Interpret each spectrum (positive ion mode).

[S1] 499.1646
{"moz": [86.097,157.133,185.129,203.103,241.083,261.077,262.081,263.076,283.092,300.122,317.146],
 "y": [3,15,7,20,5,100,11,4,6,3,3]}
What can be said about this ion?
[2M+Na]+ of C9H18O5S, probably IPTG, CC(C)SC1OC(CO)C(O)C(O)C1O. Another ion of the same compound would help confirm this. Confidence 0.71. tR 46 s.

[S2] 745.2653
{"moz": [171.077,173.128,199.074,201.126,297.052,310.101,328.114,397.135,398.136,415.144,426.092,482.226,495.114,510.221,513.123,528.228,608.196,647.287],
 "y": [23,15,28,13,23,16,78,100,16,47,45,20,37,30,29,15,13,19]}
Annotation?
Mass differences fit H3PO4 to 647.287. Small ions: 171.077 C7H11N2O3+. No confident formula. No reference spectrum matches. tR 120 s.

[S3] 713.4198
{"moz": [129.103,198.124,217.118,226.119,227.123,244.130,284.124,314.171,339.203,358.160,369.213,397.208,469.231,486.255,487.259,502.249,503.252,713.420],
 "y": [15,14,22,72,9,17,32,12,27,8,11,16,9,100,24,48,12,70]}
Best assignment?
Ion C32H57N8O10+, likely [M+H]+ of C32H56N8O10; structure open. Class: Carboxylic acids and derivatives. Confidence 0.89. tR 153 s.
Fragment ions: 713.420 C32H57N8O10+ (precursor); 502.249 C19H34N8O8+•; 469.231 C21H33N4O8+; 358.160 C27H20N+; 314.171 C14H24N3O5+; 284.124 C12H18N3O5+; 226.119 C10H16N3O3+; 217.118 C9H17N2O4+; 198.124 C9H16N3O2+; 129.103 C6H13N2O+
Candidates for C32H56N8O10 [M+H]+, with the chance of each: CC(C)CC(NC(=O)C(CCC(N)=O)NC(=O)C1CCCN1C(=O)C(NC(=O)C(N)CCCCN)C(C)C)C(=O)NC(CCC(=O)O)C(=O)O (in silico) (8%); CCC(C)C(NC(=O)C(CCC(N)=O)NC(=O)C1CCCN1C(=O)C(NC(=O)C(N)CCCCN)C(C)C)C(=O)NC(CCC(=O)O)C(=O)O (in silico) (3%); none of these (89%)

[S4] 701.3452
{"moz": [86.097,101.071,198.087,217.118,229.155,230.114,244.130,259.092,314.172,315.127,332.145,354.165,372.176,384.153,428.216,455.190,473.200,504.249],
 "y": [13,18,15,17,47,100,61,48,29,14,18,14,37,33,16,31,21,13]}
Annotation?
Small ions: 101.071 C4H9N2O+. No confident formula. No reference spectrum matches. tR 155 s.

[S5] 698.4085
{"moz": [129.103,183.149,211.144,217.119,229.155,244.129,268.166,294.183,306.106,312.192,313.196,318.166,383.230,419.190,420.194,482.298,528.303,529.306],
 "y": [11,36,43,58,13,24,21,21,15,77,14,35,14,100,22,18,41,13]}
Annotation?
Ion C32H56N7O10+, likely [M+H]+ of C32H55N7O10; structure open. A better scan would help confirm this. Confidence 0.87. tR 164 s.
Fragment ions: 528.303 C24H42N5O8+; 419.190 C15H27N6O8+; 383.230 C18H31N4O5+; 318.166 C13H24N3O6+; 312.192 C15H26N3O4+; 306.106 C9H16N5O7+; 268.166 C13H22N3O3+; 244.129 C10H18N3O4+; 229.155 C11H21N2O3+; 217.119 C9H17N2O4+; 211.144 C11H19N2O2+; 183.149 C10H19N2O+; 129.103 C6H13N2O+

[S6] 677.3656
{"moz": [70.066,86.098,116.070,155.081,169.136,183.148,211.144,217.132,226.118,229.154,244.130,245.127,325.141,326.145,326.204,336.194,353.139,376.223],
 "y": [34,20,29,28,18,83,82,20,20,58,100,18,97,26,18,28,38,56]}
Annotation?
Ion C36H49N6O7+, likely [M+H]+ of C36H48N6O7; structure open. Class: Polypeptides. A better scan would help confirm this. Confidence 0.83. tR 212 s.
Fragment ions: 353.139 C21H21O5+; 326.204 C11H28N5O6+; 244.130 C10H18N3O4+; 226.118 C10H16N3O3+; 211.144 C11H19N2O2+; 155.081 C7H11N2O2+
Candidates for C36H48N6O7 [M+H]+, with the chance of each: CC(C)CC(NC(=O)C1CCCN1C(=O)C(Cc1ccccc1)NC(=O)C1CCCN1C(=O)CN)C(=O)NC(Cc1ccccc1)C(=O)O (in silico) (9%); CCC(C)C(NC(=O)C1CCCN1C(=O)C(Cc1ccccc1)NC(=O)C1CCCN1C(=O)CN)C(=O)NC(Cc1ccccc1)C(=O)O (in silico) (4%); none of these (87%)

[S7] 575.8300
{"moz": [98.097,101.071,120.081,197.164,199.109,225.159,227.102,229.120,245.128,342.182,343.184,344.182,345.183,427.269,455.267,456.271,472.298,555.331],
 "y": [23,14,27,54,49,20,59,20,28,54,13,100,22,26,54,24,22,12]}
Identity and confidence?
Small ions: 120.081 C8H10N+, 101.071 C4H9N2O+, 98.097 C6H12N+. Possible markers: 120.081 (phenylalanine immonium). No confident formula. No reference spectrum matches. tR 227 s.

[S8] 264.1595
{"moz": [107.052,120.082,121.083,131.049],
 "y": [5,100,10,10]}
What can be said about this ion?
Tentatively Phe-C6:0, CCCCCC(=O)NC(Cc1ccccc1)C(=O)O (C15H21NO3, [M+H]+). Class: Carboxylic acids and derivatives. Confidence 0.60. tR 241 s.
Fragment ions: 131.049 C9H7O+; 120.082 C8H10N+
Candidates for C15H21NO3 [M+H]+, with the chance of each: Phe-C6:0, CCCCCC(=O)NC(Cc1ccccc1)C(=O)O (60%); 2-(4-methylpentanoylamino)-3-phenylpropanoic acid, CC(C)CCC(=O)NC(Cc1ccccc1)C(=O)O (13%); none of these (27%)

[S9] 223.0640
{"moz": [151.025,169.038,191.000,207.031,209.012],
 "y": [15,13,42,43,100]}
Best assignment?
Reads as metal adduct ion. Confidence 0.72. tR 247 s.

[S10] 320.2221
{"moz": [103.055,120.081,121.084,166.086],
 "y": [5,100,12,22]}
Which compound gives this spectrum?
[M+H]+ of C19H29NO3, probably Phe-C10:0, CCCCCCCCCC(=O)NC(Cc1ccccc1)C(=O)O. Class: Carboxylic acids and derivatives. Confidence 0.77. tR 299 s.
Fragment ions: 166.086 C9H12NO2+ (*NC(Cc1ccccc1)C(=O)O); 120.081 C8H10N+ phenylalanine immonium; 103.055 C8H7+
Candidates for C19H29NO3 [M+H]+, with the chance of each: Phe-C10:0, CCCCCCCCCC(=O)NC(Cc1ccccc1)C(=O)O (77%); none of these (23%)

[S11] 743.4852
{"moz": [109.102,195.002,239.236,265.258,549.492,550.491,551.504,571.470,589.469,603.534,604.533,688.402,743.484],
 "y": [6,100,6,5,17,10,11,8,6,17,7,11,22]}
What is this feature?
Ion C38H73NaO10P+, likely [M+Na]+ of C38H73O10P; structure open. Class: Glycerophospholipids. A better scan would help confirm this. Confidence 0.92. tR 408 s.
Fragment ions: 743.484 C38H73NaO10P+ (precursor); 603.534 C37H72NaO4+; 571.470 C35H64NaO4+; 195.002 C3H9NaO6P+; 109.102 C8H13+

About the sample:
Species: Escherichia coli
Mass spectrometer: impact HD
Sample metadata: extract: methanol-water (4:1)
Title: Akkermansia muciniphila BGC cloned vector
Keywords: Gut microbiome, Akkermansia muciniphila
Repository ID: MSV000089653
